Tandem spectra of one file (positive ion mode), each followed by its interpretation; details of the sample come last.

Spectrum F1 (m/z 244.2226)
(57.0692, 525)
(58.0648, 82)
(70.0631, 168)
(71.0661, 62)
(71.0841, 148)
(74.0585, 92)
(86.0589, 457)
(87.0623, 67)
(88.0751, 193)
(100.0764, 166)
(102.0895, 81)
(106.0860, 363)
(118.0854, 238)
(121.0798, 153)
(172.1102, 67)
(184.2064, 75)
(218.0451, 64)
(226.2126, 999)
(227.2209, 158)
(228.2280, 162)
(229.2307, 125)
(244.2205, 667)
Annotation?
Losses from the precursor: H2O to 226.2126. It comes off at 1.7 min.

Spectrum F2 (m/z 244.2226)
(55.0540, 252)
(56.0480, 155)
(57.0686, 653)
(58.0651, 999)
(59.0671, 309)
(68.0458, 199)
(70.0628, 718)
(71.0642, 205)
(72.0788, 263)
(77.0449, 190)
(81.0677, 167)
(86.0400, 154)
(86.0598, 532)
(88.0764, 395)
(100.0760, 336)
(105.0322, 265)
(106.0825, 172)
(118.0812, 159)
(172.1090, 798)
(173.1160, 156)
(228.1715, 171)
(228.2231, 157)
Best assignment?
Unknown. It comes off at 1.7 min.

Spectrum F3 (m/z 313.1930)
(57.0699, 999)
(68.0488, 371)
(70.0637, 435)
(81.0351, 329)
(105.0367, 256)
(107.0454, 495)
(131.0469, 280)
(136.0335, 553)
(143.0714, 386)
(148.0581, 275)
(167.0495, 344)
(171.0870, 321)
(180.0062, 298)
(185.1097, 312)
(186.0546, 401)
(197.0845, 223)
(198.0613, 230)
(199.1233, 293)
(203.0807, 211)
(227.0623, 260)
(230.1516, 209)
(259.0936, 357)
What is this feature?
Fragments with one fitting formula: 70.0637 C4H8N+, 57.0699 C4H9+. It comes off at 1.8 min.

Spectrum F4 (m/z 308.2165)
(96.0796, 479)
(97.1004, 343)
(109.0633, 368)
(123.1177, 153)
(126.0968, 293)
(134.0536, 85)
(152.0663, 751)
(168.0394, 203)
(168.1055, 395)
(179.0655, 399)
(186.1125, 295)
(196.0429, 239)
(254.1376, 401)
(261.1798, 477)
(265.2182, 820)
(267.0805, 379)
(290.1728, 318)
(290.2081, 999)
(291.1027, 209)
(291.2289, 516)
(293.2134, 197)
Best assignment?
Losses from the precursor: H2O to 290.2081. Fragments with one fitting formula: 123.1177 C9H15+, 97.1004 C7H13+. It comes off at 1.8 min.

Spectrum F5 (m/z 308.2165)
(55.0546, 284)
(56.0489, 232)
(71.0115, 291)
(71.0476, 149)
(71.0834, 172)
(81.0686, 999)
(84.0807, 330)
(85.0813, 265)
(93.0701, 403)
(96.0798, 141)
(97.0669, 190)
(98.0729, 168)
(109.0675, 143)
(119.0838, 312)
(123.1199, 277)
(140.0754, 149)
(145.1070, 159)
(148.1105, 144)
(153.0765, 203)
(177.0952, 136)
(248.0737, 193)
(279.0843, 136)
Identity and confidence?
Fragments with one fitting formula: 93.0701 C7H9+, 84.0807 C5H10N+, 71.0115 C3H3O2+, 56.0489 C3H6N+, 55.0546 C4H7+. It comes off at 1.8 min.

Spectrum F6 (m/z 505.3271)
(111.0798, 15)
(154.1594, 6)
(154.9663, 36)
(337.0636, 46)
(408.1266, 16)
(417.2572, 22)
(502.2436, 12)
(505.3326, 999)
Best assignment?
Best ion formula, uncertain: C24H50NaO9+. This ion alone may not settle the call. It comes off at 1.8 min.

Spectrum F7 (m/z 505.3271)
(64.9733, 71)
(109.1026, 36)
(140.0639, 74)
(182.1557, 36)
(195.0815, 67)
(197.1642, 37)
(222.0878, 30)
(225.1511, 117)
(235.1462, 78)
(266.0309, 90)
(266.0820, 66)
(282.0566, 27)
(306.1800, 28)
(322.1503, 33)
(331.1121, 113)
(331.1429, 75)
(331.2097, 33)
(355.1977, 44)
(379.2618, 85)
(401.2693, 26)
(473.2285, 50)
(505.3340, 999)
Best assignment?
Best ion formula, uncertain: C24H50NaO9+. This ion alone may not settle the call. It comes off at 1.8 min.

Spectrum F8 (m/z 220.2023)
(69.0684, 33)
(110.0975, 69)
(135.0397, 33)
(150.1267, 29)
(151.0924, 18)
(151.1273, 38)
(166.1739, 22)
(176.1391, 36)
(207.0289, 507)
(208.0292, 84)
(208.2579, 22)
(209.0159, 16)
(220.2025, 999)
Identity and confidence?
Ion formula C13H27NNa+; adduct and structure open. This ion alone may not settle the call. It comes off at 1.9 min.

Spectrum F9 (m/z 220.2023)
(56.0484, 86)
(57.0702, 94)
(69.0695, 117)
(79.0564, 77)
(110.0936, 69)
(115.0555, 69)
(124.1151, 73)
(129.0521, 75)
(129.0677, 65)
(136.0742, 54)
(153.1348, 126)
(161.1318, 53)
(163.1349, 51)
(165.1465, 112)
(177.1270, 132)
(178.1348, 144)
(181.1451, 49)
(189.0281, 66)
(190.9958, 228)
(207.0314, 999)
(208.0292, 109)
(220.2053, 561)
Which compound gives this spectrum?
Ion formula C13H27NNa+; adduct and structure open. This ion alone may not settle the call. Some main peaks are unassigned, so the spectrum may be mixed. It comes off at 1.9 min.

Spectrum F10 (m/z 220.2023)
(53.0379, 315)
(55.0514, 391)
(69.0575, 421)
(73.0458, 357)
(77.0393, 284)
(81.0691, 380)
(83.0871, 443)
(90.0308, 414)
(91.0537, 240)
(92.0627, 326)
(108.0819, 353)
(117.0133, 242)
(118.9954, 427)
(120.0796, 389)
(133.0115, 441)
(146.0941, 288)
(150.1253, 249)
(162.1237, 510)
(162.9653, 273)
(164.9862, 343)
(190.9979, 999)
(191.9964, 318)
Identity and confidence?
Ion formula C13H27NNa+; adduct and structure open. This ion alone may not settle the call. Some main peaks are unassigned, so the spectrum may be mixed. It comes off at 1.9 min.

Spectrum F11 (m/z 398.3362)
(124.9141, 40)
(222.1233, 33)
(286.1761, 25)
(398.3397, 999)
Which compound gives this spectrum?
Best ion formula, uncertain: C27H44NO+. A better scan would help confirm this. It comes off at 1.9 min.

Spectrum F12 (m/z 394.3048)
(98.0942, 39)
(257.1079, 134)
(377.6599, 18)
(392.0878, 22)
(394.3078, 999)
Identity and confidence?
Best ion formula, uncertain: C27H40NO+. A better scan would help confirm this. It comes off at 1.9 min.

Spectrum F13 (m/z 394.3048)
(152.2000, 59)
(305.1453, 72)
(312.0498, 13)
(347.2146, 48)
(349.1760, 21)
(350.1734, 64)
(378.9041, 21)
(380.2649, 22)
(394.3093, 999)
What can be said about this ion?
Best ion formula, uncertain: C27H40NO+. A better scan would help confirm this. It comes off at 1.9 min.

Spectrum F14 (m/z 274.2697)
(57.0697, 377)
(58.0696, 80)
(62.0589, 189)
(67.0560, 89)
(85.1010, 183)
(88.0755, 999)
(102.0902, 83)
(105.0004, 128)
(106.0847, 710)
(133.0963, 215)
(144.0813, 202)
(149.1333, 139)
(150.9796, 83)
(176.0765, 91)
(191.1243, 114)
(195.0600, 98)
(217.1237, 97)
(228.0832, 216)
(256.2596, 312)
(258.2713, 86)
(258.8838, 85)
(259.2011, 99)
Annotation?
Losses from the precursor: H2O to 256.2596. Fragments with one fitting formula: 106.0847 C4H12NO2+, 62.0589 C2H8NO+, 57.0697 C4H9+. It comes off at 2.1 min.

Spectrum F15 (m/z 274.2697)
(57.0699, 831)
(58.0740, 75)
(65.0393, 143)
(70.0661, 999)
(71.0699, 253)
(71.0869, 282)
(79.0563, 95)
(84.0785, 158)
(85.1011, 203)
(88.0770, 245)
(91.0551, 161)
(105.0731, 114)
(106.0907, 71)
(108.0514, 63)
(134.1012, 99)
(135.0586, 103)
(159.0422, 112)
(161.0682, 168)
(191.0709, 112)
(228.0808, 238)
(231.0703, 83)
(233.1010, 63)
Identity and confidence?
Fragments with one fitting formula: 71.0869 C5H11+, 70.0661 C4H8N+, 65.0393 C5H5+, 57.0699 C4H9+. It comes off at 2.1 min.

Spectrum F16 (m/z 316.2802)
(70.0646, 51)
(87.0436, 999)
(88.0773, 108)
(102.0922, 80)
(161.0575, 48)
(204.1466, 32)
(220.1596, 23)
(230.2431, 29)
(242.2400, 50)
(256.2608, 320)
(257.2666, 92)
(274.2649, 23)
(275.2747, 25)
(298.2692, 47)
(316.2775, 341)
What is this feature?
Ion formula C18H38NO3+; adduct and structure open. A better scan would help confirm this. It comes off at 2.1 min.
Fragment ions: 70.0646 C4H8N+ | 87.0436 C4H7O2+ | 102.0922 C5H12NO+ | 256.2608 C16H34NO+ loss of C2H4O2

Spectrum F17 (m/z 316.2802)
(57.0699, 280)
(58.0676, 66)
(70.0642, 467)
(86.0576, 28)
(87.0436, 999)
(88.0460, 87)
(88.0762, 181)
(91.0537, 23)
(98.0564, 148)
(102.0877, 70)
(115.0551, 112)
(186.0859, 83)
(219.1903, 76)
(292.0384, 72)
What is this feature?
Likely formula C18H37NO3 ([M+H]+, ion C18H38NO3+). A better scan would help confirm this. It comes off at 2.1 min.
Fragment ions: 57.0699 C4H9+ | 70.0642 C4H8N+ | 87.0436 C4H7O2+ | 88.0762 C4H10NO+
Candidates for C18H34O3 [M+NH4]+, with the chance of each: FA 18:1+1O, CCCCCCCCC1OC1CCCCCCCC(=O)O (0.16) | none of these (0.84)

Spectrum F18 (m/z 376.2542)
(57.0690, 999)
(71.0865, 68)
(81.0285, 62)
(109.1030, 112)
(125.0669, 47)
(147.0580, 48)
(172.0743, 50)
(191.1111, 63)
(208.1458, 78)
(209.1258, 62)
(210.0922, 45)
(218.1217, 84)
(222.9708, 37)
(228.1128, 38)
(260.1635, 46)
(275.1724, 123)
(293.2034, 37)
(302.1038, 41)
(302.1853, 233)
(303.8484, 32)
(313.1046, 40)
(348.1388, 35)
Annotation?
[M+H]+ of C21H33N3O3; best candidate, uncertain: CC(C)(C)C(=O)Nc1cc(NC(=O)C(C)(C)C)cc(NC(=O)C(C)(C)C)c1. A better scan would help confirm this. It comes off at 2.1 min.
Fragment ions: 57.0690 C4H9+ | 71.0865 C5H11+ | 172.0743 C11H10NO+ | 209.1258 C11H17N2O2+ | 260.1635 C16H22NO2+ | 275.1724 C16H23N2O2+ | 302.1853 C17H24N3O2+ loss of C4H10O
Candidates for C21H33N3O3 [M+H]+, with the chance of each: CC(C)(C)C(=O)Nc1cc(NC(=O)C(C)(C)C)cc(NC(=O)C(C)(C)C)c1 (0.60) | none of these (0.40)

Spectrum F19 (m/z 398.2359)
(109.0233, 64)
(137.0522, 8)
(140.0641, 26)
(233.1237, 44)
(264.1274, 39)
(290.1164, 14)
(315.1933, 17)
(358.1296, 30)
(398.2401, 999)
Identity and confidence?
Likely formula C21H33N3O3 ([M+Na]+, ion C21H33N3NaO3+). This ion alone may not settle the call. It comes off at 2.1 min.
Fragment ions: 233.1237 C11H18N2NaO2+ | 398.2401 C21H33N3NaO3+ precursor

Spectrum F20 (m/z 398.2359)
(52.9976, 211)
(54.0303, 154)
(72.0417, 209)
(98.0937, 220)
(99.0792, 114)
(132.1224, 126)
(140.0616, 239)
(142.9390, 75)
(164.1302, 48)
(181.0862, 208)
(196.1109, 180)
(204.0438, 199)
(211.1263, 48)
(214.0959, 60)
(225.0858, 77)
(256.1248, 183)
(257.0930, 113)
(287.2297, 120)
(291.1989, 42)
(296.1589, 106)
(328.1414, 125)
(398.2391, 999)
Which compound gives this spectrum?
Best ion formula, uncertain: C21H33N3NaO3+. This ion alone may not settle the call. It comes off at 2.1 min.

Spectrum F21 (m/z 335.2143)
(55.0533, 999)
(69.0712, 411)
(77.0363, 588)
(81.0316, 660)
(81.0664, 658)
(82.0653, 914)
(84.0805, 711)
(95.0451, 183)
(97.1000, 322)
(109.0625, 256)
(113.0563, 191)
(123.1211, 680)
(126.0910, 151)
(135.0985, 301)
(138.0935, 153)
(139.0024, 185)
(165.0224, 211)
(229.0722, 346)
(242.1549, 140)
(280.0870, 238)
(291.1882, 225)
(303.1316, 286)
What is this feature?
Fragments with one fitting formula: 97.1000 C7H13+, 84.0805 C5H10N+, 82.0653 C5H8N+, 69.0712 C5H9+, 55.0533 C4H7+. It comes off at 2.2 min.

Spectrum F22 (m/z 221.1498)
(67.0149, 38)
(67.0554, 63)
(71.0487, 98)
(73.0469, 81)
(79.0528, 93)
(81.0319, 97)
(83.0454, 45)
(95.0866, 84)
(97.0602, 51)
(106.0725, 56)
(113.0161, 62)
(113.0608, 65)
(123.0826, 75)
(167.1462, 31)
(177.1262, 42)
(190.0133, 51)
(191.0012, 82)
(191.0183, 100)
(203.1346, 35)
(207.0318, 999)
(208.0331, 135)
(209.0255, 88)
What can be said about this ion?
Unassigned. It comes off at 2.2 min.

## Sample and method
Source: Antarctic bacteria
Acquired on: Agilent QTOF
Dataset: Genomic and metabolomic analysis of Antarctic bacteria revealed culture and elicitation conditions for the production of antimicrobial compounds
Tags: Metabolome, Antarctic, Bacteria
